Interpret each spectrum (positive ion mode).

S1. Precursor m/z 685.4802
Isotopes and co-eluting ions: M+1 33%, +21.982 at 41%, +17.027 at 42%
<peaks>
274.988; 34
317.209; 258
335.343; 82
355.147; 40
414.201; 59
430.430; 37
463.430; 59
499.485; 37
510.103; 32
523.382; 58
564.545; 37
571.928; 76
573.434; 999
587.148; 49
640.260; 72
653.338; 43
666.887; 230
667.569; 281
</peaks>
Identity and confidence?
Tentative composition C38H70O8P+. A better scan would help confirm this. Elutes at 38.0 min. Collision energy 35.

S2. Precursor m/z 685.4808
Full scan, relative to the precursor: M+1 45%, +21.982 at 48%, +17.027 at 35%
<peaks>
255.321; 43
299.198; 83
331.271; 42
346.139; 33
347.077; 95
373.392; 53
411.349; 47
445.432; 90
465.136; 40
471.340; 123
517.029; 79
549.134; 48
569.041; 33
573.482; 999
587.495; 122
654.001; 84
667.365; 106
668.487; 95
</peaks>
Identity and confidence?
Tentative composition C38H70O8P+. Elutes at 39.0 min. Collision energy 35.
Fragment ions: 411.349 C25H47O4+ | 471.340 C23H52O7P+
Candidates for C38H69O8P [M+H]+, with the chance of each: CCCCC=CCC=CCCCCCCCC(=O)OC(COC(=O)CCCCCCCC=CCCCCCCC)COP(=O)(O)OC 7% | CCCCCC=CCC=CCCCCCCCC(=O)OC(COC(=O)CCCCCCCC=CCCCCCC)COP(=O)(O)OC 6% | CCCCCC=CCCCCCCCC(=O)OCC(COP(=O)(O)OC)OC(=O)CCCCCCCC=CCC=CCCCCCC 4% | CCC=CCC=CCC=CCCCCCCCCCC(=O)OC(COC(=O)CCCCCCCCCCCCC)COP(=O)(O)OC 4% | CCCC=CCC=CCCCCCCCC(=O)OC(COC(=O)CCCCCCCC=CCCCCCCCC)COP(=O)(O)OC 4% | something else 75%

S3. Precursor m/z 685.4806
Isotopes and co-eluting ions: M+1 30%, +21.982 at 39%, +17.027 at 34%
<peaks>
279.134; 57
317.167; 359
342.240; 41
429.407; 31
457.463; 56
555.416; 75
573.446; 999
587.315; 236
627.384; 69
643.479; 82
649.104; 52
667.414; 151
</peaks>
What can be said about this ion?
A weak lead: PA 35:3, C38H69O8P, [M+H]+. A better scan would help confirm this. Elutes at 37.7 min. Collision energy 35.
Fragment ions: 279.134 C12H24O5P+ | 457.463 C29H61O3+ | 555.416 C32H60O5P+

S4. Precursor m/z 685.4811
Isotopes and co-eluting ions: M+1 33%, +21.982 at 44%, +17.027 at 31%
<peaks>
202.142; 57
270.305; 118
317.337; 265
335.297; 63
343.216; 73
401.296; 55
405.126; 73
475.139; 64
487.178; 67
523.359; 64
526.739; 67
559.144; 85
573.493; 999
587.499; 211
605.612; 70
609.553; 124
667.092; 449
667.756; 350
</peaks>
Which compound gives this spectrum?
A weak lead: PA 35:3, C38H69O8P, [M+H]+. Some main peaks are unassigned, so the spectrum may be mixed. Elutes at 38.1 min. Collision energy 35.

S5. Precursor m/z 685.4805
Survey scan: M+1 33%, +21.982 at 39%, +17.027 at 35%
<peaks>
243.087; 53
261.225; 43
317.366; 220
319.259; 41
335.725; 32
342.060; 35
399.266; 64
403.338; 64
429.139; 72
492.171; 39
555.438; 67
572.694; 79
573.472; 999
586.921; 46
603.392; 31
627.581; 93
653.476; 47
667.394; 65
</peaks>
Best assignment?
Tentative composition C38H70O8P+. A better scan would help confirm this. Elutes at 37.7 min. Collision energy 35.

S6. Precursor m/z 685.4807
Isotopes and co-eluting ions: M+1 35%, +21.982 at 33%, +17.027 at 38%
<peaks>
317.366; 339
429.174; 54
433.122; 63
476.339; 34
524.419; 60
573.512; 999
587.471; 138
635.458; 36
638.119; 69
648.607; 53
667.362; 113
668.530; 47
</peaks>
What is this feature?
Tentative composition C38H70O8P+. A better scan would help confirm this. Elutes at 38.0 min. Collision energy 35.

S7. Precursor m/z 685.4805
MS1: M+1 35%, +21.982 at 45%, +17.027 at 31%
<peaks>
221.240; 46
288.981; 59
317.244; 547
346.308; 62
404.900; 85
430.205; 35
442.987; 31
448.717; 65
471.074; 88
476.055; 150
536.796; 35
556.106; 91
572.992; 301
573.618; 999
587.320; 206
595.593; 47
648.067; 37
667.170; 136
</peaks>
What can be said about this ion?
Tentative composition C38H70O8P+. A better scan would help confirm this. Some main peaks are unassigned, so the spectrum may be mixed. Elutes at 37.9 min. Collision energy 35.

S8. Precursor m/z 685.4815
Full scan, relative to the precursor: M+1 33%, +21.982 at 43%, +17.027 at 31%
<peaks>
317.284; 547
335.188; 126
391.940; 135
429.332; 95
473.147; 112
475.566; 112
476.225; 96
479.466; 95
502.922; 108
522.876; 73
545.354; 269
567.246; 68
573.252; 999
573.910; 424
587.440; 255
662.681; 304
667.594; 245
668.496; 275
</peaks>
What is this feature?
Tentative composition C38H70O8P+. A better scan would help confirm this. Some main peaks are unassigned, so the spectrum may be mixed. Elutes at 39.3 min. Collision energy 35.

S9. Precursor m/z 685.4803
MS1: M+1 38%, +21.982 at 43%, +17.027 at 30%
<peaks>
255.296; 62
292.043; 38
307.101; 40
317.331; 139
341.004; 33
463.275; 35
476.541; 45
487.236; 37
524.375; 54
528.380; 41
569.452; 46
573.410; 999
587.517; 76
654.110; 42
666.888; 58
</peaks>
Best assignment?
A weak lead: PA 35:3, C38H69O8P, [M+H]+. A better scan would help confirm this. Elutes at 37.7 min. Collision energy 35.

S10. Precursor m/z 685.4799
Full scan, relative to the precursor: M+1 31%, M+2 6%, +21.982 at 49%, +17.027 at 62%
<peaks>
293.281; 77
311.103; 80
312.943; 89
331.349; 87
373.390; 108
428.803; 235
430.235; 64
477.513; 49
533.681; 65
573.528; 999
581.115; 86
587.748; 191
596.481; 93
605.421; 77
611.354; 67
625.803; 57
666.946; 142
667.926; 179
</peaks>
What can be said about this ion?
Tentative composition C38H70O8P+. A better scan would help confirm this. Some main peaks are unassigned, so the spectrum may be mixed. Elutes at 37.8 min. Collision energy 35.

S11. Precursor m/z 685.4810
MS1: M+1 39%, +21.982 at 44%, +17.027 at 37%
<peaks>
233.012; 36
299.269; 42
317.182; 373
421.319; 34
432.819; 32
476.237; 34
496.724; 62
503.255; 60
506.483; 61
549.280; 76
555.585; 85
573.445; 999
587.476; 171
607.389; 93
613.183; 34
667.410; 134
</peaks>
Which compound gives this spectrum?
A weak lead: PA 35:3, C38H69O8P, [M+H]+. A better scan would help confirm this. Elutes at 37.8 min. Collision energy 35.
Fragment ions: 573.445 C36H62O3P+ | 587.476 C34H68O5P+ (C4H2O3 lost)

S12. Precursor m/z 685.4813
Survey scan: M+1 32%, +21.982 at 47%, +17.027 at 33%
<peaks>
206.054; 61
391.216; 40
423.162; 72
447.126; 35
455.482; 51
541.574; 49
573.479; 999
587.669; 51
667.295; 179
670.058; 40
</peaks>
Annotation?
Tentative composition C38H70O8P+. Elutes at 39.3 min. Collision energy 35.
Fragment ions: 455.482 C30H63O2+
Candidates for C38H69O8P [M+H]+, with the chance of each: CCCCCC=CCC=CCCCCCCCC(=O)OC(COC(=O)CCCCCCCC=CCCCCCC)COP(=O)(O)OC 14% | CCCCC=CCC=CCCCCCCCC(=O)OC(COC(=O)CCCCCCCC=CCCCCCCC)COP(=O)(O)OC 9% | CCC=CCC=CCC=CCCCCCCCCCC(=O)OC(COC(=O)CCCCCCCCCCCCC)COP(=O)(O)OC 5% | CCCC=CCCCCCCCC(=O)OCC(COP(=O)(O)OC)OC(=O)CCCCCCCCCC=CCC=CCCCCCC 5% | CCCC=CCC=CCCCCCCCC(=O)OC(COC(=O)CCCCCCCC=CCCCCCCCC)COP(=O)(O)OC 5% | something else 62%

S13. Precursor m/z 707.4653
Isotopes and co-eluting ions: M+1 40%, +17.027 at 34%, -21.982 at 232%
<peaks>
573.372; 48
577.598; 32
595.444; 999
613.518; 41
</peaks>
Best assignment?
A weak lead: PA 35:3, C38H69O8P, [M+Na]+. This ion alone may not settle the call. Elutes at 39.3 min. Collision energy 35.

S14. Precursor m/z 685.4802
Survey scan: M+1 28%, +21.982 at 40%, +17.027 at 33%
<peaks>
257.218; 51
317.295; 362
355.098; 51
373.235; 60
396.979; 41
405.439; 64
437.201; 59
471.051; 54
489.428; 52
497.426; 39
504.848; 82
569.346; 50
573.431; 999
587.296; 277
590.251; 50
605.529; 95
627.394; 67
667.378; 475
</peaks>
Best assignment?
A weak lead: PA 35:3, C38H69O8P, [M+H]+. A better scan would help confirm this. Elutes at 37.8 min. Collision energy 35.
Fragment ions: 489.428 C32H57O3+

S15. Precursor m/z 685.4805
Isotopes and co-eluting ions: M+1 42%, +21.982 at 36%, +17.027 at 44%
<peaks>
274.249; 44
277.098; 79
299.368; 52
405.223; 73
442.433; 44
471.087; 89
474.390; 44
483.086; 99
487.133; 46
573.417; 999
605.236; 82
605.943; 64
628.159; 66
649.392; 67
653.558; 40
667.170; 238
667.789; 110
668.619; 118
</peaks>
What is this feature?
Tentative composition C38H70O8P+. A better scan would help confirm this. Elutes at 37.9 min. Collision energy 35.

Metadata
Organism listed for the study: Brassica oleracea var. capitata
Instrument: LTQ-FT (Thermo Fisher Scientific)
Run details: cultivar: Hatukoi; tissue: leaf; organism: Brassica oleracea var. capitata
Study: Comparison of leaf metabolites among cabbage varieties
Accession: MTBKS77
